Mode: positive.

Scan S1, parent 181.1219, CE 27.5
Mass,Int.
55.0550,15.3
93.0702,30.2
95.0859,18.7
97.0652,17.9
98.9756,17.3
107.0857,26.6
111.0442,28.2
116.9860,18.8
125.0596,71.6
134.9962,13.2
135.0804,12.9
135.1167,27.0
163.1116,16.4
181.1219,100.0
Neutral losses: H2O to 163.1116, CH2O2 to 135.1167, C2H6O to 135.0804, C4H8 to 125.0596. Main product ions: 125.0596 C7H9O2+, 93.0702 C7H9+. Ion C11H17O2+, likely [M+H]+ of C11H16O2; structure open. Estimated probability 0.82.

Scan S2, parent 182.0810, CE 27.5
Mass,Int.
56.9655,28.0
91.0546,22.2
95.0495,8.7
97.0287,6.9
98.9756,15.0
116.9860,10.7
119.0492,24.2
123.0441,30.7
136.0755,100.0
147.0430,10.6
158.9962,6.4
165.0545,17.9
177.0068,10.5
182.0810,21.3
Neutral losses: NH3 to 165.0545, H2O + NH3 to 147.0430, CH2O2 to 136.0755. Ion C9H12NO3+, likely [M+H]+ of C9H11NO3; structure open. Estimated probability 0.84.
Ranked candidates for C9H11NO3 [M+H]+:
- 35% Tyrosine, NC(Cc1ccc(O)cc1)C(=O)O
- 11% o-Tyrosine, NC(Cc1ccccc1O)C(=O)O
- 5% 3-Hydroxyphenylalanine, NC(Cc1cccc(O)c1)C(=O)O
- 49% none of these

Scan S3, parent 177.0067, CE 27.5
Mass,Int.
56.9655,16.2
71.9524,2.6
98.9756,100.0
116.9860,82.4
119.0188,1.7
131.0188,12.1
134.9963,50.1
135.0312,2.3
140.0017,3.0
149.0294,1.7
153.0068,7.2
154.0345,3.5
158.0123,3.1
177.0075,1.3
Probably not a sample metabolite as such: calcium adduct ion, CaC4H9O5+. Estimated probability 0.76.

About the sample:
Source given for the study: Dioscorea bulbifera
Mass spectrometer: Q Exactive
Study: Reference metabolome of Dioscorea bulbifera, several tissues, redundant spectra removed
